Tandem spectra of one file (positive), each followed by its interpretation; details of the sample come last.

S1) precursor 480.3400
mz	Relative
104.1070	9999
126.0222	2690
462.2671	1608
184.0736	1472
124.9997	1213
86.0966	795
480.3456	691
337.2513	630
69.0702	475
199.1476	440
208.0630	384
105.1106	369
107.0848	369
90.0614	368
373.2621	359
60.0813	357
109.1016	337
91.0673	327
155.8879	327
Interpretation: Small ions: 104.1070 C5H14NO+, 86.0966 C5H12N+. Possible markers: 104.1070 (choline). No confident formula. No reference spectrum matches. Observed at 6.0 min.

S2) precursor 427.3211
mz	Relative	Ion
149.0962	9999	C10H13O+
126.0551	6210
109.1014	4707	C8H13+
81.0699	4133	C6H9+
95.0855	3847	C7H11+
121.1012	3459	C9H13+
133.1010	3032	C10H13+
119.0853	2976	C9H11+
149.1324	2961	C11H17+
175.1482	2937	C13H19+
161.1322	2925	C12H17+
107.0857	2868	C8H11+
427.3231	2754	C28H43O3+ precursor
135.1168	2737	C10H15+
108.0445	2323
145.1017	2221	C11H13+
123.1168	2167	C9H15+
93.0699	1356	C7H9+
173.1328	1285	C13H17+
105.0698	1239	C8H9+
215.1788	1239	C16H23+
159.1167	1185	C12H15+
189.1642	1106	C14H21+
69.0703	1032	C5H9+
127.1115	992	C8H15O+
147.1166	983	C11H15+
231.2108	910	C17H27+
83.0855	871	C6H11+
163.1497	830
255.2119	807	C19H27+
203.1800	805	C15H23+
136.1198	795
201.1643	786	C15H21+
97.1012	778	C7H13+
55.0547	741	C4H7+
134.1036	738
Interpretation: Tentative composition C28H43O3+. A better scan would help confirm this. Observed at 6.0 min.

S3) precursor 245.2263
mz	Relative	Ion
245.2265	9999	C18H29+ precursor
199.1480	4340
133.1012	3308	C10H13+
161.1326	3257	C12H17+ (C6H12 lost)
147.1168	3098	C11H15+ (C7H14 lost)
119.0860	3054	C9H11+
171.1174	2617
95.0856	2488	C7H11+
105.0705	2280	C8H9+
149.1329	2136	C11H17+ (C7H12 lost)
121.1016	2069	C9H13+
189.1645	1914	C14H21+ (C4H8 lost)
175.1492	1838
93.0703	1802	C7H9+
91.0545	1709	C7H7+
135.1174	1039	C10H15+
159.1172	793	C12H15+ (C6H14 lost)
163.1484	792	C12H19+ (C6H10 lost)
67.0548	776	C5H7+
81.0702	736	C6H9+
157.1016	684
79.0547	615	C6H7+
109.1018	614	C8H13+
69.0704	612	C5H9+
107.0857	571	C8H11+
145.1018	524	C11H13+
83.0861	441	C6H11+
80.9874	428
57.0705	374	C4H9+
Interpretation: Ion formula C18H29+; adduct and structure open. Observed at 6.0 min.
Chance of each structure for C18H30O [M+H-H2O]+: 44% octadeca-7,9,12,15-tetraen-6-ol, CCC=CCC=CCC=CC=CC(O)CCCCC; 6% octadeca-3,6,10,12-tetraen-9-ol, CCC=CCC=CCC(O)C=CC=CCCCCC; 4% octadeca-4,6,9,12-tetraen-3-ol, CCCCCC=CCC=CCC=CC=CC(O)CC; 46% other

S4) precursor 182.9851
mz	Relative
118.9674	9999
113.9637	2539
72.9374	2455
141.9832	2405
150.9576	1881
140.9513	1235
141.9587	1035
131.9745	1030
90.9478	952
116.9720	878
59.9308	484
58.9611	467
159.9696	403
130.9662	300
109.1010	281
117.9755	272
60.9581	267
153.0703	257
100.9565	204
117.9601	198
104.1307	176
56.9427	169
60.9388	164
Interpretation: Likely inorganic or metal-containing ion. Observed at 6.0 min.

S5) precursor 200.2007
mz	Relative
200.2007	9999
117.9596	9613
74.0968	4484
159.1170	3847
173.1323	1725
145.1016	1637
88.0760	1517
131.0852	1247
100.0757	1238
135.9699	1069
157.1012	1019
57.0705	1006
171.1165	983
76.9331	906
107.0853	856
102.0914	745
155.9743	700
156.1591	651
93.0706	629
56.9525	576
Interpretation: Likely formula C12H25NO ([M+H]+, ion C12H26NO+). Much of the strong signal is not assigned to this ion. Observed at 6.0 min.

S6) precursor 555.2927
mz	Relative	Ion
155.0104	9999	C3H8O5P+
313.2732	6664	C19H37O3+
98.9841	3864	H4O4P+
71.0860	1498	C5H11+
81.0699	1338	C6H9+
57.0704	1194	C4H9+
69.0702	1158	C5H9+
524.5346	821
523.8956	806
173.8001	742
230.0230	716
425.9710	671
95.0852	631	C7H11+
444.7657	615
121.0668	598
159.8378	578
218.8050	545
Interpretation: A weak lead: LPI 16:0, C25H49O12P, [M+H-H2O]+. Observed at 6.0 min.

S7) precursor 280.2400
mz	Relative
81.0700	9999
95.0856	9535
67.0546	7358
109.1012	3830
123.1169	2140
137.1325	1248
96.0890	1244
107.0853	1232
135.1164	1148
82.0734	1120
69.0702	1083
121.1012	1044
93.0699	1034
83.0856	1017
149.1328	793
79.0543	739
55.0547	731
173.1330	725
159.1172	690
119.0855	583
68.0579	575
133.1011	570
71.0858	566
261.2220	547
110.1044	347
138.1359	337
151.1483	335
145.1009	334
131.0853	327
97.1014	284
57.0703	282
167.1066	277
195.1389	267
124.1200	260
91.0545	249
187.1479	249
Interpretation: Small ions: 149.1328 C11H17+, 137.1325 C10H17+, 133.1011 C10H13+, 123.1169 C9H15+, 121.1012 C9H13+, 119.0855 C9H11+, 109.1012 C8H13+, 107.0853 C8H11+, 95.0856 C7H11+, 93.0699 C7H9+, 83.0856 C6H11+, 81.0700 C6H9+, 79.0543 C6H7+, 71.0858 C5H11+, 69.0702 C5H9+, 67.0546 C5H7+, 55.0547 C4H7+. No confident formula. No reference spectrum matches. Observed at 6.1 min.

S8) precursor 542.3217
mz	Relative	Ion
104.1070	9999	C5H14NO+
483.2508	3899
86.0967	1265	C5H12N+
204.0879	695
173.1027	694
134.1129	551
260.3254	538
90.9115	512
Interpretation: Tentative composition C26H50NNaO7P+. Class: Glycerophospholipids. Observed at 6.1 min.

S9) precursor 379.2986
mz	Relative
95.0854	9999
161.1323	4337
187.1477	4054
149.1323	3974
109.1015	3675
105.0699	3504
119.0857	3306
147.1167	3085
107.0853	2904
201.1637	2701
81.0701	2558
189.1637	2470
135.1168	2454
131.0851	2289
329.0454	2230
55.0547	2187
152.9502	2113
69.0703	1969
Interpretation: Ranked ion formulas (unconfirmed): C27H39O+ (score 0.89, explains 91%). If C27H39O+: assigned ions: 201.1637 C15H21+, 189.1637 C14H21+, 187.1477 C14H19+, 161.1323 C12H17+, 149.1323 C11H17+, 147.1167 C11H15+, 135.1168 C10H15+, 131.0851 C10H11+, 119.0857 C9H11+, 109.1015 C8H13+, 107.0853 C8H11+, 105.0699 C8H9+, 95.0854 C7H11+, 81.0701 C6H9+, 69.0703 C5H9+, 55.0547 C4H7+. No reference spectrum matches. Observed at 6.1 min.

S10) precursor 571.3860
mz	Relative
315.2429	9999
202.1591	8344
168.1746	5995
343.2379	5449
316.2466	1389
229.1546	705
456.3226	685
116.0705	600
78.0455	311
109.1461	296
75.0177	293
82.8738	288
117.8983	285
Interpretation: Small ions: 168.1746 C11H22N+, 116.0705 C5H10NO2+. No confident formula. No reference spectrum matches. Observed at 6.1 min.

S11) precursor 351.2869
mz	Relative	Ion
351.2882	9999	C20H40NaO3+ precursor
93.0697	998	C7H9+
140.1436	794
173.1332	726
109.1016	711	C8H13+
55.0548	679	C4H7+
81.0702	636	C6H9+
151.1111	619	C10H15O+
264.8603	590
95.0853	480	C7H11+
80.9286	465
Interpretation: Tentative composition C20H40NaO3+. A better scan would help confirm this. Observed at 6.1 min.
Chance of each structure for C20H40O3 [M+Na]+: 14% Glycol stearate, CCCCCCCCCCCCCCCCCC(=O)OCCO; 5% methyl 19-hydroxynonadecanoate, COC(=O)CCCCCCCCCCCCCCCCCCO; 81% other

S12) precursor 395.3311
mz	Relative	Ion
395.3302	9999	C28H43O+ precursor
95.0855	5745	C7H11+
81.0700	5565	C6H9+
119.0855	3056	C9H11+
175.1482	2873	C13H19+
145.1014	2777	C11H13+
105.0699	2631	C8H9+
187.1480	2590	C14H19+
121.1016	2381	C9H13+
189.1638	2262	C14H21+
159.1173	2109	C12H15+
107.0858	2037	C8H11+
109.1010	1675	C8H13+
149.1317	1627	C11H17+
254.2004	1600
69.0700	1512	C5H9+
99.9158	1427
83.0859	1396	C6H11+
112.1475	1324
111.0104	1294
50.0710	1272
60.9452	1100
Interpretation: Ion formula C28H43O+; adduct and structure open. A better scan would help confirm this. Observed at 6.1 min.

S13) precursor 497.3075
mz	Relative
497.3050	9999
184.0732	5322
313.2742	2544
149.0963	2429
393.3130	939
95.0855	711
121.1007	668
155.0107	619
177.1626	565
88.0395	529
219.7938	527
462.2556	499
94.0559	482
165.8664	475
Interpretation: Small ions: 149.0963 C10H13O+, 121.1007 C9H13+, 95.0855 C7H11+, 88.0395 C3H6NO2+. No confident formula. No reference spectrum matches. Observed at 6.1 min.

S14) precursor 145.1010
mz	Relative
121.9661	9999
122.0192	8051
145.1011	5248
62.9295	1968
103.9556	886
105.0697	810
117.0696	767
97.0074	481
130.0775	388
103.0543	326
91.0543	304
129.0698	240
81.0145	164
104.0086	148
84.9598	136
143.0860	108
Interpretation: Ion formula C11H13+; adduct and structure open. May be an in-source fragment. Much of the strong signal is not assigned to this ion. Observed at 6.1 min.

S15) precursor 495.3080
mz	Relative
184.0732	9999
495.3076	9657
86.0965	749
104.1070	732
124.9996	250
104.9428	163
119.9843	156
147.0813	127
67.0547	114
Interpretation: Small ions: 104.1070 C5H14NO+, 86.0965 C5H12N+. No confident formula. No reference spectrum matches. Observed at 6.2 min.

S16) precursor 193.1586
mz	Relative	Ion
135.0440	9999
111.9683	9046
175.1482	8442	C13H19+ (H2O lost)
193.1588	5657	C13H21O+ precursor
133.1011	4918	C10H13+ (C3H8O lost)
129.9790	4640
119.0855	3729	C9H11+ (C4H10O lost)
95.0855	3301	C7H11+ (C6H10O lost)
81.0701	2798	C6H9+
58.0656	2634
105.0700	2581	C8H9+ (C5H12O lost)
107.0852	2186	C8H11+ (C5H10O lost)
147.1164	2070	C11H15+ (C2H6O lost)
135.1163	1583	C10H15+ (C3H6O lost)
93.0698	1570	C7H9+
70.9420	1564
109.1009	1459	C8H13+ (C5H8O lost)
123.0439	1367
149.1319	840	C11H17+ (C2H4O lost)
169.9906	725
121.1013	706	C9H13+ (C4H8O lost)
81.0333	571	C5H5O+
146.9745	567
137.0963	516	C9H13O+ (C4H8 lost)
79.0543	513	C6H7+
55.0548	468	C4H7+
147.0812	443
107.0486	440	C7H7O+ (C6H14 lost)
88.9529	433
67.0543	427	C5H7+
57.0704	418	C4H9+
123.0797	408	C8H11O+ (C5H10 lost)
91.0540	406	C7H7+
109.0647	374
110.9641	350
117.9590	324
Interpretation: Likely formula C13H20O ([M+H]+, ion C13H21O+). Observed at 6.2 min.
Chance of each structure for C13H20O [M+H]+: 18% Ionone, CC(=O)C=CC1C(C)=CCCC1(C)C; 82% other

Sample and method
Organism: Mus musculus
MS platform: Q Exactive
Study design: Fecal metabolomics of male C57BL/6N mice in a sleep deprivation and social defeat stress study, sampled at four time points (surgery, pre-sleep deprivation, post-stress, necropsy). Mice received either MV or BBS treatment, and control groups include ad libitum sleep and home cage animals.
Sample metadata: latitude and longitude as deposited: 42.06 N, 87.67 W; material: stool; treatment: MV; time: necropsy; sleep: sleep deprivation; method: C18 reverse phase, positive mode, Q Exactive; extract: methanol-water (1:1); strain: C57BL/6N
Data set: ONR Primary - Stool
Repository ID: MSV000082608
